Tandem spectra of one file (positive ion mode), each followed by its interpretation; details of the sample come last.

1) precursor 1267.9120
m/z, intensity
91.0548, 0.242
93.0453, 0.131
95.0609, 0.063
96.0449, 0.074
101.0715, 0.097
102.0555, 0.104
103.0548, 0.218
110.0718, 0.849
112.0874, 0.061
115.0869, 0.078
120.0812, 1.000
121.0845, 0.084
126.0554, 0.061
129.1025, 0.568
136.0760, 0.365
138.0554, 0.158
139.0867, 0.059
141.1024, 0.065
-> Low-mass fragments fit 138.0554 C7H8NO2+, 136.0760 C8H10NO+, 129.1025 C6H13N2O+, 126.0554 C6H8NO2+, 120.0812 C8H10N+, 115.0869 C5H11N2O+, 112.0874 C5H10N3+, 110.0718 C5H8N3+, 103.0548 C8H7+, 102.0555 C4H8NO2+, 101.0715 C4H9N2O+, 96.0449 C5H6NO+, 95.0609 C5H7N2+, 93.0453 C5H5N2+, 91.0548 C7H7+. Commonly read as 136.0760 (tyrosine immonium), 120.0812 (phenylalanine immonium), 110.0718 (histidine immonium), though other structures fit. Retention 2.5 min.

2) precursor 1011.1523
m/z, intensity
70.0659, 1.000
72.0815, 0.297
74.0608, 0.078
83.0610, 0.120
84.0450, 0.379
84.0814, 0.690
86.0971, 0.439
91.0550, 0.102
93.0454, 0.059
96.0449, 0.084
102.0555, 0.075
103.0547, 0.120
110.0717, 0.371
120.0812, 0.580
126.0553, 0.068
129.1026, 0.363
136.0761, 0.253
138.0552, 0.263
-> Low-mass fragments fit 136.0761 C8H10NO+, 129.1026 C6H13N2O+, 126.0553 C6H8NO2+, 120.0812 C8H10N+, 110.0717 C5H8N3+, 103.0547 C8H7+, 102.0555 C4H8NO2+, 96.0449 C5H6NO+, 93.0454 C5H5N2+, 91.0550 C7H7+, 86.0971 C5H12N+, 84.0814 C5H10N+, 84.0450 C4H6NO+, 83.0610 C4H7N2+, 74.0608 C3H8NO+, 72.0815 C4H10N+, 70.0659 C4H8N+. Commonly read as 136.0761 (tyrosine immonium), 120.0812 (phenylalanine immonium), 110.0717 (histidine immonium), though other structures fit. Retention 2.5 min.

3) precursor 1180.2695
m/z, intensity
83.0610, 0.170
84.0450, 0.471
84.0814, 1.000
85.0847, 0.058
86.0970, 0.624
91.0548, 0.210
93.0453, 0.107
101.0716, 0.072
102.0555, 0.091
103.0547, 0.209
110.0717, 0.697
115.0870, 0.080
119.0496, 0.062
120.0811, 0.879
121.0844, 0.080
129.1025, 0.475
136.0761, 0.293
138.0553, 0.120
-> Low-mass fragments fit 138.0553 C7H8NO2+, 136.0761 C8H10NO+, 129.1025 C6H13N2O+, 120.0811 C8H10N+, 115.0870 C5H11N2O+, 110.0717 C5H8N3+, 103.0547 C8H7+, 102.0555 C4H8NO2+, 101.0716 C4H9N2O+, 93.0453 C5H5N2+, 91.0548 C7H7+, 86.0970 C5H12N+, 84.0814 C5H10N+, 84.0450 C4H6NO+, 83.0610 C4H7N2+. Commonly read as 136.0761 (tyrosine immonium), 120.0811 (phenylalanine immonium), 110.0717 (histidine immonium), though other structures fit. Retention 2.5 min.

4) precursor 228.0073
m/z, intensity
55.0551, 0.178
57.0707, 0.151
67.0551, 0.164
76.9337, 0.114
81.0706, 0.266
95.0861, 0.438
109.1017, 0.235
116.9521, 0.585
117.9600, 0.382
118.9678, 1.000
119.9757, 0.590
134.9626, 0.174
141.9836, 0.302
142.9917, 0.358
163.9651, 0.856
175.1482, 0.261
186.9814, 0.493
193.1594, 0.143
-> Likely inorganic or metal-containing ion. Retention 2.9 min.

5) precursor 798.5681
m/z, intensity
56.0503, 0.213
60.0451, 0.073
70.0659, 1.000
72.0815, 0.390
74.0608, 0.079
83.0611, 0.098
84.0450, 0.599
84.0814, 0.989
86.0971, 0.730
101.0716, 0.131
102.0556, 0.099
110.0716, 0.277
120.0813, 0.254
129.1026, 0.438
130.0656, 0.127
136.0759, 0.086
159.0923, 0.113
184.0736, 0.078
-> Low-mass fragments fit 159.0923 C10H11N2+, 130.0656 C9H8N+, 129.1026 C6H13N2O+, 120.0813 C8H10N+, 110.0716 C5H8N3+, 102.0556 C4H8NO2+, 101.0716 C4H9N2O+, 86.0971 C5H12N+, 84.0814 C5H10N+, 84.0450 C4H6NO+, 83.0611 C4H7N2+, 74.0608 C3H8NO+, 72.0815 C4H10N+, 70.0659 C4H8N+, 60.0451 C2H6NO+, 56.0503 C3H6N+. Commonly read as 120.0813 (phenylalanine immonium), 110.0716 (histidine immonium), 84.0814 (lysine or pipecolate immonium), though other structures fit. Retention 2.6 min.

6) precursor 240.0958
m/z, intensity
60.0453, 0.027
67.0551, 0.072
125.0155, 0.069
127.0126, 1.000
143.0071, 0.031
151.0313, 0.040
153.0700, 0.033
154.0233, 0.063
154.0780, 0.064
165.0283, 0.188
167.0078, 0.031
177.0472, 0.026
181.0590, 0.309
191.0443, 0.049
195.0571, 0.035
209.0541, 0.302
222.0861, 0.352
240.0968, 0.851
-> Composition C13H17ClNO+; not identified further. The selected precursor is its M+2 isotope peak. Retention 3.7 min.

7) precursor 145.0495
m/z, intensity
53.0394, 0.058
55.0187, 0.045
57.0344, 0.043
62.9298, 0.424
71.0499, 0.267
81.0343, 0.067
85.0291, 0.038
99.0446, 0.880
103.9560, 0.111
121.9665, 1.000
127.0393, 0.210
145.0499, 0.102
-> Composition C6H9O4+; not identified further. Retention 3.0 min.

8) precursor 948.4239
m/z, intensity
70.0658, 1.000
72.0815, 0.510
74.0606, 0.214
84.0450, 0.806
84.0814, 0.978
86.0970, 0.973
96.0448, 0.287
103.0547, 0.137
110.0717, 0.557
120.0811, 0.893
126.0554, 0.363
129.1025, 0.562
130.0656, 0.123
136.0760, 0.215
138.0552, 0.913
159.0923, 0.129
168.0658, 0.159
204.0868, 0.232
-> Low-mass fragments fit 159.0923 C10H11N2+, 136.0760 C8H10NO+, 130.0656 C9H8N+, 129.1025 C6H13N2O+, 126.0554 C6H8NO2+, 120.0811 C8H10N+, 110.0717 C5H8N3+, 103.0547 C8H7+, 96.0448 C5H6NO+, 86.0970 C5H12N+, 84.0814 C5H10N+, 84.0450 C4H6NO+, 74.0606 C3H8NO+, 72.0815 C4H10N+, 70.0658 C4H8N+. Commonly read as 136.0760 (tyrosine immonium), 120.0811 (phenylalanine immonium), 110.0717 (histidine immonium), though other structures fit. Retention 2.6 min.

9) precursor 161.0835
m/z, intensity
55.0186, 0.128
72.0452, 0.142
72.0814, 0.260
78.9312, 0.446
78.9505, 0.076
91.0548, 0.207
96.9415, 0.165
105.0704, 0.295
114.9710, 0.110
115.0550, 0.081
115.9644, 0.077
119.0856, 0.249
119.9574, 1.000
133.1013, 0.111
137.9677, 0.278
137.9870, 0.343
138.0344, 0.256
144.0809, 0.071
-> Low-mass fragments fit 144.0809 C10H10N+, 119.0856 C9H11+, 115.0550 C9H7+, 105.0704 C8H9+, 91.0548 C7H7+, 72.0814 C4H10N+, 55.0186 C3H3O+. Commonly read as 91.0548 (benzyl or tropylium), though other structures fit. Retention 2.6 min.

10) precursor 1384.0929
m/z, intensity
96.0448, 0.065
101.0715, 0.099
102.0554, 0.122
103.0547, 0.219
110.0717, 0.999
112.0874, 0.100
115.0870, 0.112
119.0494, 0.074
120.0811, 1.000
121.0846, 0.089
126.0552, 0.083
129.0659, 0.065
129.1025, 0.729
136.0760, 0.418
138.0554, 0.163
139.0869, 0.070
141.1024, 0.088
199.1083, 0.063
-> Low-mass fragments fit 139.0869 C7H11N2O+, 138.0554 C7H8NO2+, 136.0760 C8H10NO+, 129.1025 C6H13N2O+, 129.0659 C5H9N2O2+, 120.0811 C8H10N+, 115.0870 C5H11N2O+, 112.0874 C5H10N3+, 110.0717 C5H8N3+, 103.0547 C8H7+, 102.0554 C4H8NO2+, 101.0715 C4H9N2O+, 96.0448 C5H6NO+. Commonly read as 136.0760 (tyrosine immonium), 120.0811 (phenylalanine immonium), 110.0717 (histidine immonium), though other structures fit. Retention 2.5 min.

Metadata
Instrument: Q Exactive Plus
Sample: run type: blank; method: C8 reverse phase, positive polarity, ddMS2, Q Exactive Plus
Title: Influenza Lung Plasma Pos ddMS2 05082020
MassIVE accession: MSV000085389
